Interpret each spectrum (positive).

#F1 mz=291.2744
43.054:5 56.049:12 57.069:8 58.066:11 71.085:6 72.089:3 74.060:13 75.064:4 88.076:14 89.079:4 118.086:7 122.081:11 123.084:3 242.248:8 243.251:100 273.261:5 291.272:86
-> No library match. No confident formula. By mass alone: 118.086 C5H12NO2+, 88.076 C4H10NO+, 74.060 C3H8NO+, 71.085 C5H11+, 57.069 C4H9+, 56.049 C3H6N+, 43.054 C3H7+. Elutes at 96 s.

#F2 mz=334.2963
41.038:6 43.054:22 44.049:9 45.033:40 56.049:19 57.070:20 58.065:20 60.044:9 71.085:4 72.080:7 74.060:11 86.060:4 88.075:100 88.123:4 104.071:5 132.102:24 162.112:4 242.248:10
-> Likely formula C18H39NO4 ([M+H]+, ion C18H40NO4+). Elutes at 96 s.
Assigned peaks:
  242.248 C15H32NO+ (C3H8O3 lost)
  132.102 C6H14NO2+
  104.071 C4H10NO2+
  88.075 C4H10NO+
  74.060 C3H8NO+
  72.080 C4H10N+
  71.085 C5H11+
  60.044 C2H6NO+
  58.065 C3H8N+
  57.070 C4H9+
  56.049 C3H6N+
  45.033 C2H5O+
  44.049 C2H6N+
  43.054 C3H7+
  41.038 C3H5+

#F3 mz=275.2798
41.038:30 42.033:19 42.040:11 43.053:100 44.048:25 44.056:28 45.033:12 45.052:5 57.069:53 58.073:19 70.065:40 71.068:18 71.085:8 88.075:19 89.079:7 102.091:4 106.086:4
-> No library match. Ranked ion formulas (unconfirmed): C14H35N4O+ (score 0.16, explains 66%). By mass alone: 88.075 C4H10NO+, 71.085 C5H11+, 70.065 C4H8N+, 57.069 C4H9+, 45.033 C2H5O+, 44.048 C2H6N+, 43.053 C3H7+, 42.033 C2H4N+, 41.038 C3H5+. Often a marker: 70.065 (proline immonium); isomers are possible. Elutes at 95 s.

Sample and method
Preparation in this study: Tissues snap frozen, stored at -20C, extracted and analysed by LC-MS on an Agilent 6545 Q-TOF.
Run type: standard
Material: nortrilobolide
Study: Thapsia Chemical Defense
Keywords: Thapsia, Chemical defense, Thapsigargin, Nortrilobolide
